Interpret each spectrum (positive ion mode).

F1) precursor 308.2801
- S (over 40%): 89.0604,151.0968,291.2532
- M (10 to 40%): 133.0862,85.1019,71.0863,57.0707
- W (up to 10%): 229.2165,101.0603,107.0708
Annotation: Tentatively 2-[2-(2-decoxyethoxy)ethoxy]ethanol, CCCCCCCCCCOCCOCCOCCO or a related isomer (C16H34O4, [M+NH4]+). (p = 0.55). It comes off at 28.3 min.
Ranked candidates for C16H34O4 [M+NH4]+: 2-[2-(2-decoxyethoxy)ethoxy]ethanol, CCCCCCCCCCOCCOCCOCCO 0.55 | 2-[2-[2-(8-methylnonoxy)ethoxy]ethoxy]ethanol, CC(C)CCCCCCCOCCOCCOCCO 0.11 | none of these 0.34
Assigned peaks: 291.2532 C16H35O4+ (NH3 lost) | 229.2165 C14H29O2+ (C2H9NO2 lost) | 151.0968 C6H15O4+ (C10H23N lost) | 107.0708 C4H11O3+ | 101.0603 C5H9O2+ | 85.1019 C6H13+ | 71.0863 C5H11+ | 57.0707 C4H9+

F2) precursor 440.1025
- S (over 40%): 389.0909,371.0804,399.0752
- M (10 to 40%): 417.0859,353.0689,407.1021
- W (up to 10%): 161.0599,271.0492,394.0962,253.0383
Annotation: Candidate ion formulas, none certain: C19H22NO9S+, score 0.26. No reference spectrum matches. It comes off at 29.6 min.

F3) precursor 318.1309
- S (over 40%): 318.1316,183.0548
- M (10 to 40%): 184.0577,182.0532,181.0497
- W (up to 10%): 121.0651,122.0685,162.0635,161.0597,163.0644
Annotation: Low-mass fragments fit 121.0651 C8H9O+. Formula: undetermined. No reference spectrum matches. It comes off at 29.7 min.

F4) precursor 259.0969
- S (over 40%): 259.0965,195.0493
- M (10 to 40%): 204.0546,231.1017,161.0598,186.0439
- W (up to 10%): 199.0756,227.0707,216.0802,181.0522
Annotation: Ion formula C15H15O4+; adduct and structure open. This scan alone may not settle the call. It comes off at 29.8 min.

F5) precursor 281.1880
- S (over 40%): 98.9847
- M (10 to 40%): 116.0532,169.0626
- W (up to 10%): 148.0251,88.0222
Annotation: C13H30O4P+; most likely C13H29O4P as [M+H]+. No structure assigned. (p = 0.75). It comes off at 29.8 min.
Assigned peaks: 169.0626 C5H14O4P+ (C8H16 lost) | 98.9847 H4O4P+ (C13H26 lost)

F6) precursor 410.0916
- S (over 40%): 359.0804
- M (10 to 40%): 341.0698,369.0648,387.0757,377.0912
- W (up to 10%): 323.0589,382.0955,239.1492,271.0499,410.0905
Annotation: Candidate ion formulas, none certain: C18H20NO8S+, score 0.53. Under C18H20NO8S+: peaks explained: 382.0955 C17H20NO7S+, 369.0648 C16H17O8S+, 341.0698 C15H17O7S+, 323.0589 C15H15O6S+. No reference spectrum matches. It comes off at 29.9 min.

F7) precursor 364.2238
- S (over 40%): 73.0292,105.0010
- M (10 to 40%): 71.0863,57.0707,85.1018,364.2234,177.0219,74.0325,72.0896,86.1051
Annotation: Tentative composition C18H35O5S+. The selected precursor is its M+1 isotope peak. (p = 0.75). It comes off at 30.1 min.

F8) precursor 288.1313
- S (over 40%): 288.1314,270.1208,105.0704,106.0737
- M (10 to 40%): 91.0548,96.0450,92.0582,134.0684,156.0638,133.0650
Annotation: Precursor loses H2O to 270.1208. Low-mass fragments fit 105.0704 C8H9+, 96.0450 C5H6NO+, 91.0548 C7H7+. Possible markers: 91.0548 (benzyl or tropylium). Formula: undetermined. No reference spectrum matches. It comes off at 30.1 min.

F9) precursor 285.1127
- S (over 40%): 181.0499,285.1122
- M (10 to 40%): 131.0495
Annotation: C17H17O4+; most likely C17H16O4 as [M+H]+. No structure assigned. (p = 0.72). It comes off at 31.3 min.
Ranked candidates for C17H16O4 [M+H]+: Flavokawain b, COc1cc(O)c(C(=O)C=Cc2ccccc2)c(OC)c1 0.07 | Alpinetin Methyl Ether, COc1cc(OC)c2c(c1)OC(c1ccccc1)CC2=O 0.06 | 2',4'-dihydroxy-3'-methyl-6'-methoxychalcone, COc1cc(O)c(C)c(O)c1C(=O)C=Cc1ccccc1 0.04 | none of these 0.83
Assigned peaks: 285.1122 precursor | 181.0499 C9H9O4+ (C8H8 lost) | 131.0495 C9H7O+ (C8H10O3 lost)

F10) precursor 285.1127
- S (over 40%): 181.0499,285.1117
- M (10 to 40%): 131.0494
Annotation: C17H17O4+; most likely C17H16O4 as [M+H]+. No structure assigned. (p = 0.72). It comes off at 32.0 min.
Ranked candidates for C17H16O4 [M+H]+: Flavokawain b, COc1cc(O)c(C(=O)C=Cc2ccccc2)c(OC)c1 0.07 | Alpinetin Methyl Ether, COc1cc(OC)c2c(c1)OC(c1ccccc1)CC2=O 0.06 | 2',4'-dihydroxy-3'-methyl-6'-methoxychalcone, COc1cc(O)c(C)c(O)c1C(=O)C=Cc1ccccc1 0.04 | none of these 0.83
Assigned peaks: 285.1117 precursor | 181.0499 C9H9O4+ (C8H8 lost) | 131.0494 C9H7O+ (C8H10O3 lost)

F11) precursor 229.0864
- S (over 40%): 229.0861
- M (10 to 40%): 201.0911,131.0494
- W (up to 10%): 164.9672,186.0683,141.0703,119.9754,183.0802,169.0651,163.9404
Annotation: Tentatively Desmethoxyyangonin, COc1cc(C=Cc2ccccc2)oc(=O)c1 (C14H12O3, [M+H]+). Likely class: Kavalactones. (p = 0.55). It comes off at 33.0 min.
Ranked candidates for C14H12O3 [M+H]+: Desmethoxyyangonin, COc1cc(C=Cc2ccccc2)oc(=O)c1 0.55 | none of these 0.45
Assigned peaks: 229.0861 precursor | 201.0911 C13H13O2+ (CO lost) | 186.0683 C12H10O2+• | 183.0802 C13H11O+ (CH2O2 lost) | 169.0651 C12H9O+ (C2H4O2 lost) | 141.0703 C11H9+ (C3H4O3 lost) | 131.0494 C9H7O+ (C5H6O2 lost)

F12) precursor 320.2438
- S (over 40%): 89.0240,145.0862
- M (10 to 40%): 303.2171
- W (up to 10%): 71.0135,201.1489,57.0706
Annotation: Tentatively dibutyl 2-butoxybutanedioate, CCCCOC(=O)CC(OCCCC)C(=O)OCCCC (C16H30O5, [M+NH4]+). (p = 0.54). It comes off at 33.5 min.
Ranked candidates for C16H30O5 [M+NH4]+: dibutyl 2-butoxybutanedioate, CCCCOC(=O)CC(OCCCC)C(=O)OCCCC 0.54 | bis(2-methylpropyl) 2-(2-methylpropoxy)butanedioate, CC(C)COC(=O)CC(OCC(C)C)C(=O)OCC(C)C 0.15 | bis(2-methylpropyl) 2-butoxybutanedioate, CCCCOC(CC(=O)OCC(C)C)C(=O)OCC(C)C 0.04 | none of these 0.27
Assigned peaks: 303.2171 C16H31O5+ (NH3 lost) | 201.1489 C11H21O3+ (C5H13NO2 lost) | 145.0862 C7H13O3+ (C9H21NO2 lost) | 89.0240 C3H5O3+ | 71.0135 C3H3O2+ | 57.0706 C4H9+

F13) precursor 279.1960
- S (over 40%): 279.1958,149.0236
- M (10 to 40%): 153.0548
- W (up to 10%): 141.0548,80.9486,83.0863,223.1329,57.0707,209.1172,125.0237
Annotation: Ion formula C17H27O3+; adduct and structure open. (p = 0.98). It comes off at 33.6 min.
Assigned peaks: 279.1958 precursor | 223.1329 C13H19O3+ (C4H8 lost) | 209.1172 C12H17O3+ (C5H10 lost) | 153.0548 C8H9O3+ (C9H18 lost) | 141.0548 C7H9O3+ (C10H18 lost) | 125.0237 C6H5O3+ (C11H22 lost) | 83.0863 C6H11+ (C11H16O3 lost) | 57.0707 C4H9+

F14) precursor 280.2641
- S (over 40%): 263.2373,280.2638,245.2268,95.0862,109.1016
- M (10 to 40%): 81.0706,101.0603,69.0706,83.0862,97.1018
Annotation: C18H34NO+; most likely C18H33NO as [M+H]+. No structure assigned. (p = 0.83). It comes off at 35.0 min.
Assigned peaks: 280.2638 precursor | 263.2373 C18H31O+ (NH3 lost) | 245.2268 C18H29+ (H2O + NH3 lost) | 109.1016 C8H13+ (C10H21NO lost) | 97.1018 C7H13+ (C11H21NO lost) | 95.0862 C7H11+ (C11H23NO lost) | 83.0862 C6H11+ (C12H23NO lost) | 81.0706 C6H9+ (C12H25NO lost) | 69.0706 C5H9+

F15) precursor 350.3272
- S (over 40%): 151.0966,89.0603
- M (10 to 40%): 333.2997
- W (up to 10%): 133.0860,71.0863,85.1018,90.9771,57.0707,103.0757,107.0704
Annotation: Tentatively 2-[2-(2-tridecoxyethoxy)ethoxy]ethanol, CCCCCCCCCCCCCOCCOCCOCCO or a related isomer (C19H40O4, [M+NH4]+). (p = 0.52). It comes off at 35.0 min.
Ranked candidates for C19H40O4 [M+NH4]+: 2-[2-(2-tridecoxyethoxy)ethoxy]ethanol, CCCCCCCCCCCCCOCCOCCOCCO 0.31 | 2-[2-(2-tridecan-2-yloxyethoxy)ethoxy]ethanol, CCCCCCCCCCCC(C)OCCOCCOCCO 0.09 | none of these 0.60
Assigned peaks: 333.2997 C19H41O4+ (NH3 lost) | 151.0966 C6H15O4+ (C13H29N lost) | 85.1018 C6H13+ | 71.0863 C5H11+

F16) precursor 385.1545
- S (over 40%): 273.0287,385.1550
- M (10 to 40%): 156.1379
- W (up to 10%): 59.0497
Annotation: [M+Na]+ of C20H27O4P; probably 2-Ethylhexyl diphenyl phosphate, CCCCC(CC)COP(=O)(Oc1ccccc1)Oc1ccccc1 or a near isomer. (p = 0.81). It comes off at 35.5 min.
Ranked candidates for C20H27O4P [M+Na]+: 2-Ethylhexyl diphenyl phosphate, CCCCC(CC)COP(=O)(Oc1ccccc1)Oc1ccccc1 0.30 | none of these 0.70
Assigned peaks: 385.1550 precursor | 273.0287 C12H11NaO4P+ (C8H16 lost)

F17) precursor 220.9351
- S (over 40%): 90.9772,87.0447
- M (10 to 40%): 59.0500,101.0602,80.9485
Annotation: Formula: undetermined. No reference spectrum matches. It comes off at 37.9 min.

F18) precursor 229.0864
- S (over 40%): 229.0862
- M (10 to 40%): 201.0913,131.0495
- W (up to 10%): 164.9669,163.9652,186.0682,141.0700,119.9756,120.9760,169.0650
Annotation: Tentatively Desmethoxyyangonin, COc1cc(C=Cc2ccccc2)oc(=O)c1 (C14H12O3, [M+H]+). (p = 0.54). It comes off at 39.2 min.
Ranked candidates for C14H12O3 [M+H]+: Desmethoxyyangonin, COc1cc(C=Cc2ccccc2)oc(=O)c1 0.54 | none of these 0.46
Assigned peaks: 229.0862 precursor | 201.0913 C13H13O2+ (CO lost) | 186.0682 C12H10O2+• | 169.0650 C12H9O+ (C2H4O2 lost) | 141.0700 C11H9+ (C3H4O3 lost) | 131.0495 C9H7O+ (C5H6O2 lost)

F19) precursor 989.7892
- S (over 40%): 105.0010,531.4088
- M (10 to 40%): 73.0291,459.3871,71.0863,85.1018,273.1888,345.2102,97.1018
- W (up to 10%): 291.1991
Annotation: Low-mass fragments fit 97.1018 C7H13+, 85.1018 C6H13+. Formula: undetermined. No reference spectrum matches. It comes off at 40.5 min.

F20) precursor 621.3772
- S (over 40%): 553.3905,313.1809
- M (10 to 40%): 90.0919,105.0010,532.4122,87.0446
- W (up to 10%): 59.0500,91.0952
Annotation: Low-mass fragments fit 90.0919 C4H12NO+, 87.0446 C4H7O2+. Formula: undetermined. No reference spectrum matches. It comes off at 40.7 min.

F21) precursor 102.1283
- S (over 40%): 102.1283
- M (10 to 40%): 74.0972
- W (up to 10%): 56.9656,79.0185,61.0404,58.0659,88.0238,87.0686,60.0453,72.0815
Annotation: Likely Triethylamine, CCN(CC)CC (C6H15N, [M+H]+). It comes off at 40.8 min.

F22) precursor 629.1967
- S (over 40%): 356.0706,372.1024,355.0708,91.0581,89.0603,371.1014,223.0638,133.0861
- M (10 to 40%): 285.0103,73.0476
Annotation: Low-mass fragments fit 133.0861 C6H13O3+, 89.0603 C4H9O2+. Possible markers: 133.0861 (polyethylene glycol unit), 89.0603 (polyethylene glycol unit). Formula: undetermined. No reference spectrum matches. It comes off at 42.0 min.

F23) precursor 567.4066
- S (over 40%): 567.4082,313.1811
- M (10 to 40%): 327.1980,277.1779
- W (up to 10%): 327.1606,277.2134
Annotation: C31H60NaO5S+; most likely C31H60O5S as [M+Na]+. No structure assigned. Another ion of the same compound would help confirm this. (p = 0.89). It comes off at 42.5 min.
Assigned peaks: 567.4082 precursor | 327.1980 C16H32NaO3S+ | 327.1606 C15H28NaO4S+ | 313.1811 C15H30NaO3S+ | 277.2134 C16H30NaO2+ | 277.1779 C15H26NaO3+

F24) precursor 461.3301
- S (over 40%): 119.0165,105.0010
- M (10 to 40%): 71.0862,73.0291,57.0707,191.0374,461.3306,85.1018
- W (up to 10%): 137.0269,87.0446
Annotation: C25H49O5S+; most likely C25H48O5S as [M+H]+. No structure assigned. (p = 0.82). It comes off at 42.7 min.
Ranked candidates for C25H48O5S [M+H]+: CCCCCCCCCCCCCCCCCCOC(=O)CCS(=O)CCC(=O)OC (in silico) 0.19 | none of these 0.81
Assigned peaks: 461.3306 precursor | 191.0374 C7H11O4S+ | 137.0269 C4H9O3S+ | 119.0165 C4H7O2S+ | 105.0010 C3H5O2S+ | 87.0446 C4H7O2+ | 85.1018 C6H13+ | 73.0291 C3H5O2+ | 71.0862 C5H11+ | 57.0707 C4H9+

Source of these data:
Source: Piper methysticum
Acquired on: Q Exactive
Sample metadata: strain: Honokane; material: stem
Title: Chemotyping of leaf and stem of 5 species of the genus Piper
Keywords: piper
